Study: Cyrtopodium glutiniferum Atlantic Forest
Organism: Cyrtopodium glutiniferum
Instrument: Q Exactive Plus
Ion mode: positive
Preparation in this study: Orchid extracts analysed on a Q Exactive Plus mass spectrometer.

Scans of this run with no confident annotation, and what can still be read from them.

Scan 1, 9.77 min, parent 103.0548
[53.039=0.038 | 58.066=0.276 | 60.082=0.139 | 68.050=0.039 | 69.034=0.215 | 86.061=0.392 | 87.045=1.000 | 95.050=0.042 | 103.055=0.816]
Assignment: The ion is C8H7+. Possibly formed in the source. Some main peaks are unassigned, so the spectrum may be mixed.

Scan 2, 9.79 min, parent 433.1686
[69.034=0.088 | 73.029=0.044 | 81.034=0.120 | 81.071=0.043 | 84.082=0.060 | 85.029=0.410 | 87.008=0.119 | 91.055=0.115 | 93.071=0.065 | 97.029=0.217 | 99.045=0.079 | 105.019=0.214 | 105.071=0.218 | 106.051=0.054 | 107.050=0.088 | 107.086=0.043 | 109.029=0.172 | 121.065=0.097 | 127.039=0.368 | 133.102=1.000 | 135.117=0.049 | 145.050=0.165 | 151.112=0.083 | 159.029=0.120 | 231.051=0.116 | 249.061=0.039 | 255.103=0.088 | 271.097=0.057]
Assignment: By mass alone: 151.112 C10H15O+, 133.102 C10H13+, 127.039 C6H7O3+, 121.065 C8H9O+, 109.029 C6H5O2+, 107.050 C7H7O+, 106.051 C3H8NO3+, 105.071 C8H9+, 105.019 C3H5O4+, 99.045 C5H7O2+, 97.029 C5H5O2+, 93.071 C7H9+, 91.055 C7H7+, 87.008 C3H3O3+, 85.029 C4H5O2+, 84.082 C5H10N+, 81.034 C5H5O+, 69.034 C4H5O+. Tentative formulas, best first: C17H30NaO11+ (96% of fragment height); C23H29O6S+ (96% of fragment height).

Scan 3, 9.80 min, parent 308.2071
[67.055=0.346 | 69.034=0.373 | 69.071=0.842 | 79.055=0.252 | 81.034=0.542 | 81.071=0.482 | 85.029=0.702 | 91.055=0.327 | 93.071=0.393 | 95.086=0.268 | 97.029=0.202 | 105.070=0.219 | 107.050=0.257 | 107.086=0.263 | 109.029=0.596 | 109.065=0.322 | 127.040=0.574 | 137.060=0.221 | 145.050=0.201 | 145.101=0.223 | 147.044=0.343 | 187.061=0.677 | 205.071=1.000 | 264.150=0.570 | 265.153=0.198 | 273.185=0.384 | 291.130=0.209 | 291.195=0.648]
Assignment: By mass alone: 107.086 C8H11+, 107.050 C7H7O+, 105.070 C8H9+, 97.029 C5H5O2+, 95.086 C7H11+, 93.071 C7H9+, 91.055 C7H7+, 85.029 C4H5O2+, 81.071 C6H9+, 81.034 C5H5O+, 79.055 C6H7+, 69.071 C5H9+, 69.034 C4H5O+, 67.055 C5H7+. Possible markers: 91.055 (benzyl or tropylium).

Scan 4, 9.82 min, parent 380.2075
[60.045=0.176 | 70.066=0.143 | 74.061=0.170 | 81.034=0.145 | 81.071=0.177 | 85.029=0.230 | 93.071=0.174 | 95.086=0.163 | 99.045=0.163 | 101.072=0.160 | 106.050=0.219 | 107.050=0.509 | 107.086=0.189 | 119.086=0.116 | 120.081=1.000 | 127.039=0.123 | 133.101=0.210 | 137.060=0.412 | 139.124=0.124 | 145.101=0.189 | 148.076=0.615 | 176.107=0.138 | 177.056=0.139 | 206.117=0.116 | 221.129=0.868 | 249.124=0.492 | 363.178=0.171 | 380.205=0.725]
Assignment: By mass alone: 148.076 C9H10NO+, 139.124 C8H15N2+, 133.101 C10H13+, 127.039 C6H7O3+, 120.081 C8H10N+, 119.086 C9H11+, 107.086 C8H11+, 107.050 C7H7O+, 106.050 C3H8NO3+, 101.072 C4H9N2O+, 99.045 C5H7O2+, 95.086 C7H11+, 93.071 C7H9+, 85.029 C4H5O2+, 81.071 C6H9+, 81.034 C5H5O+, 74.061 C3H8NO+, 70.066 C4H8N+. Possible markers: 120.081 (phenylalanine immonium).

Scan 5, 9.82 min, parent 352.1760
[69.034=0.187 <C4H5O+> | 69.071=0.190 <C5H9+> | 79.055=0.148 <C6H7+> | 81.071=0.231 <C6H9+> | 83.050=0.184 <C5H7O+> | 86.097=0.154 <C5H12N+> | 91.055=0.198 <C7H7+> | 93.070=0.189 <C7H9+> | 95.086=0.279 <C7H11+> | 97.066=0.275 <C6H9O+> | 105.070=0.204 <C8H9+> | 107.050=1.000 <C7H7O+> | 121.102=0.160 <C9H13+> | 123.081=0.182 <C8H11O+> | 127.039=0.174 <C6H7O3+> | 131.071=0.151 <C6H11O3+> | 137.060=0.882 <C8H9O2+> | 159.116=0.149 | 163.076=0.295 <C10H11O2+ loss of C8H15NO4> | 165.065=0.140 | 167.071=0.221 <C9H11O3+ loss of C9H15NO3> | 191.071=0.731 <C11H11O3+ loss of C7H15NO3> | 193.134=0.562 | 236.140=0.186 | 267.103=0.153 <C17H15O3+ loss of CH11NO3> | 299.129=0.567 <C18H19O4+ loss of 2 H2O + NH3> | 317.139=0.198 <C18H21O5+ loss of H2O + NH3> | 352.178=0.693 <C18H26NO6+ (precursor)>]
Assignment: Best ion formula, uncertain: C18H26NO6+.

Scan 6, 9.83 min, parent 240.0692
[67.055=0.496 <C5H7+ loss of C6H7NO3S> | 69.071=0.357 <C5H9+ loss of C6H5NO3S> | 70.066=0.653 <C4H8N+ loss of C7H6O3S> | 81.034=0.488 <C5H5O+ loss of C6H9NO2S> | 81.071=0.697 <C6H9+ loss of C5H5NO3S> | 85.029=0.352 <C4H5O2+ loss of C7H9NOS> | 89.060=0.352 | 93.038=0.627 <C3H9OS+ loss of C8H5NO2> | 93.071=0.734 <C7H9+ loss of C4H5NO3S> | 95.086=0.937 <C7H11+ loss of C4H3NO3S> | 96.081=0.447 <C6H10N+ loss of C5H4O3S> | 96.089=0.471 | 111.044=0.400 <C6H7O2+ loss of C5H7NOS> | 116.071=0.384 <C5H10NO2+ loss of C6H4OS> | 120.081=0.496 <C8H10N+ loss of C3H4O3S> | 121.065=0.345 <C8H9O+ loss of C3H5NO2S> | 121.101=0.396 <C9H13+ loss of C2HNO3S> | 123.081=0.354 <C8H11O+ loss of C3H3NO2S> | 131.017=0.385 <C5H7O2S+ loss of C6H7NO> | 163.088=0.304 | 164.071=1.000 <C9H10NO2+ loss of C2H4OS> | 180.139=0.510 | 187.061=0.391 | 205.122=0.380 | 212.074=0.343 <C10H14NO2S+ loss of CO> | 222.157=0.388 | 223.108=0.351 | 240.068=0.383 <C11H14NO3S+ (precursor)>]
Assignment: Best ion formula, uncertain: C11H14NO3S+.

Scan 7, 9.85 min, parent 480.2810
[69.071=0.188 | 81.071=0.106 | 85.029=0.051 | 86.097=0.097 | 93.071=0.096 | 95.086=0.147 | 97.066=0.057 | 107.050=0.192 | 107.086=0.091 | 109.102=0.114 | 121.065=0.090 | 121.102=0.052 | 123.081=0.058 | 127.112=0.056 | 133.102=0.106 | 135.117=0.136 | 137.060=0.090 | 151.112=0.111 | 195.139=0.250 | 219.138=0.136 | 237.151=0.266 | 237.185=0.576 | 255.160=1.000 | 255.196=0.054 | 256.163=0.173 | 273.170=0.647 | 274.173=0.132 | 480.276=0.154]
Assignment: By mass alone: 151.112 C10H15O+, 135.117 C10H15+, 133.102 C10H13+, 127.112 C8H15O+, 123.081 C8H11O+, 121.102 C9H13+, 121.065 C8H9O+, 109.102 C8H13+, 107.086 C8H11+, 107.050 C7H7O+, 97.066 C6H9O+, 95.086 C7H11+, 93.071 C7H9+, 86.097 C5H12N+, 85.029 C4H5O2+, 81.071 C6H9+, 69.071 C5H9+.

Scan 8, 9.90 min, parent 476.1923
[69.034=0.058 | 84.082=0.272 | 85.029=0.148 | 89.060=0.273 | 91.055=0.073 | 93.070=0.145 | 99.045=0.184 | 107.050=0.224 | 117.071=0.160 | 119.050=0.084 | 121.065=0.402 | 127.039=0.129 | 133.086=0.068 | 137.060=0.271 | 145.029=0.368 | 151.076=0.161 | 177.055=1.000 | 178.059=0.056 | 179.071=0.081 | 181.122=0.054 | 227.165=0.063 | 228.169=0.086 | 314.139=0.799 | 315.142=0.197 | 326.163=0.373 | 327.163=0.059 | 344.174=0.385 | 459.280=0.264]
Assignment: Losses from the precursor: C6H10O5 to 314.139. By mass alone: 151.076 C9H11O2+, 137.060 C8H9O2+, 133.086 C6H13O3+, 121.065 C8H9O+, 117.071 C9H9+, 107.050 C7H7O+, 99.045 C5H7O2+, 93.070 C7H9+, 91.055 C7H7+, 89.060 C4H9O2+, 85.029 C4H5O2+, 84.082 C5H10N+, 69.034 C4H5O+. Possible markers: 89.060 (polyethylene glycol unit), 84.082 (lysine or pipecolate immonium).

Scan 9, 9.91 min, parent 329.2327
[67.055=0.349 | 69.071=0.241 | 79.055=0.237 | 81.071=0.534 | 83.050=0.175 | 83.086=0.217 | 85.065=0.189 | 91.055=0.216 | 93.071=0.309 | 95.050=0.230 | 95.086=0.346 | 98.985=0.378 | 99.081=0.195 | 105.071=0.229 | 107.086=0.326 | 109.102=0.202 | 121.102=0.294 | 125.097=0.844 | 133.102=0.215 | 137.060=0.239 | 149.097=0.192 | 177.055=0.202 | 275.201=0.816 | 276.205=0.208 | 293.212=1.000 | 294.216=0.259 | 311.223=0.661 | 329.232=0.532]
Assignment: Losses from the precursor: H2O to 311.223, 2 H2O to 293.212, 3 H2O to 275.201. By mass alone: 125.097 C8H13O+, 121.102 C9H13+, 109.102 C8H13+, 107.086 C8H11+, 105.071 C8H9+, 99.081 C6H11O+, 95.086 C7H11+, 95.050 C6H7O+, 93.071 C7H9+, 91.055 C7H7+, 85.065 C5H9O+, 83.086 C6H11+, 83.050 C5H7O+, 81.071 C6H9+, 79.055 C6H7+, 67.055 C5H7+. Possible markers: 91.055 (benzyl or tropylium).

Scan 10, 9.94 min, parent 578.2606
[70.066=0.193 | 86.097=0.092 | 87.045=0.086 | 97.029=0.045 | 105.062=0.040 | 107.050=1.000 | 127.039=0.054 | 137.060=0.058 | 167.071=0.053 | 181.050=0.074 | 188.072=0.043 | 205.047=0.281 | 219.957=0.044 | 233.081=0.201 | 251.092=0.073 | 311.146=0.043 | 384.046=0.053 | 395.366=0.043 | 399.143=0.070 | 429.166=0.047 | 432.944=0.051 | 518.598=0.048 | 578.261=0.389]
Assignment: By mass alone: 127.039 C6H7O3+, 107.050 C7H7O+, 87.045 C4H7O2+, 86.097 C5H12N+, 70.066 C4H8N+. Possible markers: 70.066 (proline immonium).

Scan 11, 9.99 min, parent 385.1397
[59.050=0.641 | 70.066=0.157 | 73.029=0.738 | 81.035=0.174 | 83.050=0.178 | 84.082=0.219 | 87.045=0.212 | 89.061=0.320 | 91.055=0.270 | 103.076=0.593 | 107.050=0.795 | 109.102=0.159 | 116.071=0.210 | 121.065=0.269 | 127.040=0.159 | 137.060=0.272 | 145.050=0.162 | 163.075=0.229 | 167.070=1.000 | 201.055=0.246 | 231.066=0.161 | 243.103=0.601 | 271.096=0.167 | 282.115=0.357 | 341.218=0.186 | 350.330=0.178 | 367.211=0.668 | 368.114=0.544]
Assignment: Losses from the precursor: NH3 to 368.114. By mass alone: 127.040 C6H7O3+, 121.065 C8H9O+, 116.071 C5H10NO2+, 109.102 C8H13+, 107.050 C7H7O+, 103.076 C5H11O2+, 91.055 C7H7+, 89.061 C4H9O2+, 87.045 C4H7O2+, 84.082 C5H10N+, 73.029 C3H5O2+, 70.066 C4H8N+. Possible markers: 91.055 (benzyl or tropylium), 89.061 (polyethylene glycol unit), 84.082 (lysine or pipecolate immonium).

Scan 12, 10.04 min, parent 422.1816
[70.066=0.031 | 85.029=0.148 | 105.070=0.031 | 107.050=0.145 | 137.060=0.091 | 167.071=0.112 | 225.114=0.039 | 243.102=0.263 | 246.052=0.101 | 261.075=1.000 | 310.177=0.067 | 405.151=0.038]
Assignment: C21H28NO8+; most likely C21H24O8 as [M+NH4]+. No structure assigned.

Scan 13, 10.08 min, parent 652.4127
[69.071=0.036 | 70.066=0.047 | 72.082=0.033 | 81.034=0.049 <C5H5O+> | 87.045=0.126 <C4H7O2+> | 89.061=1.000 <C4H9O2+ (*CCOCCO)> | 97.102=0.121 <C7H13+> | 107.071=0.039 | 109.029=0.042 <C6H5O2+> | 123.045=0.403 <C7H7O2+> | 125.097=0.199 <C8H13O+> | 127.039=0.089 <C6H7O3+> | 133.086=0.504 <C6H13O3+ (*CCOCCOCCO)> | 137.060=0.127 <C8H9O2+> | 177.113=0.158 <C8H17O4+ (*CCOCCOCCOCCO)> | 189.113=0.382 <C9H17O4+> | 221.139=0.039 | 297.135=0.407 <C15H21O6+> | 297.166=0.041 <C23H21+> | 298.137=0.108 | 329.148=0.047 | 333.155=0.035 | 345.122=0.263 | 346.125=0.383 | 347.120=0.221 <C11H23O12+> | 635.389=0.415 <C28H59O15+ loss of NH3> | 636.394=0.165 | 652.422=0.285 <C28H62NO15+ (precursor)>]
Assignment: [M+NH4]+ of C28H58O15, probably HO-PEG14-OH, OCCOCCOCCOCCOCCOCCOCCOCCOCCOCCOCCOCCOCCOCCO.
Candidates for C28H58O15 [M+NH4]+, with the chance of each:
  HO-PEG14-OH, OCCOCCOCCOCCOCCOCCOCCOCCOCCOCCOCCOCCOCCOCCO (83%)
  none of these (17%)

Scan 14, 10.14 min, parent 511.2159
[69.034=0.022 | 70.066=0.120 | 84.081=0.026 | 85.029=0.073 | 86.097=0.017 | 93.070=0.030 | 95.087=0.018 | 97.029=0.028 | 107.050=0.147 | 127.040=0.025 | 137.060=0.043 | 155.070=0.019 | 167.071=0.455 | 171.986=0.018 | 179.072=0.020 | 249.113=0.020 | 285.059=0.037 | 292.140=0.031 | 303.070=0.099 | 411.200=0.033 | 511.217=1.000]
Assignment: By mass alone: 137.060 C8H9O2+, 127.040 C6H7O3+, 107.050 C7H7O+, 97.029 C5H5O2+, 93.070 C7H9+, 85.029 C4H5O2+, 84.081 C5H10N+, 70.066 C4H8N+. Possible markers: 70.066 (proline immonium).

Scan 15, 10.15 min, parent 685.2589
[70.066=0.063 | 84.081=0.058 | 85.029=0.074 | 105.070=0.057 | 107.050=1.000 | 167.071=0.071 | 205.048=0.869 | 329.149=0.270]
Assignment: By mass alone: 107.050 C7H7O+, 105.070 C8H9+, 84.081 C5H10N+, 70.066 C4H8N+. Tentative formulas, best first: C27H46N2O16P+ (93% of fragment height).

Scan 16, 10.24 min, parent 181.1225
[57.034=1.000 <C3H5O+ loss of C8H12O> | 67.055=0.103 <C5H7+ loss of C6H10O2> | 79.055=0.158 <C6H7+ loss of C5H10O2> | 81.034=0.104 <C5H5O+ loss of C6H12O> | 81.071=0.250 <C6H9+ loss of C5H8O2> | 91.055=0.132 <C7H7+ loss of C4H10O2> | 93.071=0.346 <C7H9+ loss of C4H8O2> | 95.086=0.106 <C7H11+ loss of C4H6O2> | 105.070=0.098 <C8H9+ loss of C3H8O2> | 107.086=0.190 <C8H11+ loss of C3H6O2> | 112.967=0.191 | 121.065=0.191 <C8H9O+ loss of C3H8O> | 121.102=0.481 <C9H13+ loss of C2H4O2> | 122.061=0.147 | 123.081=0.136 <C8H11O+ loss of C3H6O> | 130.978=0.160 | 135.080=0.141 <C9H11O+ loss of C2H6O> | 135.091=0.097 | 135.117=0.200 <C10H15+ loss of CH2O2> | 136.076=0.309 | 136.112=0.241 | 137.060=0.140 <C8H9O2+ loss of C3H8> | 149.061=0.090 | 158.972=0.123 | 163.087=0.167 | 163.112=0.203 <C11H15O+ loss of H2O> | 164.071=0.362 | 181.121=0.210]
Assignment: C11H17O2+; most likely C11H16O2 as [M+H]+. No structure assigned.

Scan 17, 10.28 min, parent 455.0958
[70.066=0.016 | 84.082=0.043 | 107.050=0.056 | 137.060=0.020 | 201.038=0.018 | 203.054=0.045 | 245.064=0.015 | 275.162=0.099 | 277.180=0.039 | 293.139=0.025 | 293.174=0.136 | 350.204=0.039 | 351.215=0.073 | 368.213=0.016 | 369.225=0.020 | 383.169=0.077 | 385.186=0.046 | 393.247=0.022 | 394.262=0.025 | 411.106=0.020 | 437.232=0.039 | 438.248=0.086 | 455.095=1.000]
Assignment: By mass alone: 107.050 C7H7O+, 84.082 C5H10N+. Possible markers: 84.082 (lysine or pipecolate immonium).

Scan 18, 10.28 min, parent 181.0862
[57.034=1.000 <C3H5O+ loss of C7H8O2> | 67.055=0.076 <C5H7+ loss of C5H6O3> | 79.055=0.119 <C6H7+ loss of C4H6O3> | 81.034=0.084 <C5H5O+ loss of C5H8O2> | 81.071=0.222 <C6H9+ loss of C4H4O3> | 91.055=0.075 <C7H7+ loss of C3H6O3> | 93.071=0.187 <C7H9+ loss of C3H4O3> | 95.050=0.055 <C6H7O+ loss of C4H6O2> | 95.086=0.059 <C7H11+ loss of C3H2O3> | 107.086=0.119 <C8H11+ loss of C2H2O3> | 112.967=0.102 | 121.065=0.112 <C8H9O+ loss of C2H4O2> | 121.102=0.382 | 122.060=0.087 | 122.085=0.057 | 123.081=0.110 <C8H11O+ loss of C2H2O2> | 130.978=0.120 | 135.080=0.060 <C9H11O+ loss of CH2O2> | 135.092=0.084 | 135.117=0.161 | 136.076=0.189 | 145.101=0.094 | 149.060=0.063 <C9H9O2+ loss of CH4O> | 158.973=0.071 | 163.087=0.125 | 163.112=0.132 | 164.071=0.206 | 181.085=0.491 <C10H13O3+ (precursor)>]
Assignment: C10H13O3+; most likely C10H12O3 as [M+H]+. No structure assigned.

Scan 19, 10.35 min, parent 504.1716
[70.066=0.141 | 85.029=0.255 <C4H5O2+> | 86.097=0.058 | 89.060=0.105 <C4H9O2+> | 97.029=0.054 <C5H5O2+> | 101.024=0.111 <C4H5O3+> | 105.070=0.121 <C8H9+> | 107.050=0.143 <C7H7O+> | 119.034=0.050 <C4H7O4+> | 127.039=0.136 <C6H7O3+> | 130.087=0.057 | 133.087=0.052 <C6H13O3+> | 137.060=1.000 <C8H9O2+> | 151.040=0.245 <C8H7O3+> | 155.049=0.050 <C11H7O+> | 163.060=0.116 <C6H11O5+> | 163.075=0.049 | 187.076=0.117 <C12H11O2+> | 200.048=0.057 | 215.070=0.213 | 257.082=0.210 <C15H13O4+> | 261.091=0.096 <C18H13O2+> | 289.087=0.138 | 306.090=0.060 | 321.113=0.395 <C20H17O4+ loss of CH13NO9> | 339.124=0.695 <C20H19O5+ loss of CH11NO8> | 340.127=0.170 | 342.207=0.206]
Assignment: C21H30NO13+; most likely C21H26O13 as [M+NH4]+. No structure assigned.
